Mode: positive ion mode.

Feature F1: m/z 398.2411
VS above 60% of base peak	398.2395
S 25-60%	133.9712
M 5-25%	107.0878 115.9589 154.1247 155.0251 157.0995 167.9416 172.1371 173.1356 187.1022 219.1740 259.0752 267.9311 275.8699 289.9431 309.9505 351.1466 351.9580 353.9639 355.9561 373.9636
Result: Best ion formula, uncertain: C21H33N3NaO3+. This ion alone may not settle the call. It comes off at 312 s.

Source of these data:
Species named by the depositors: Coral
Mass spectrometer: Q Exactive
Data set: Coral Organelles
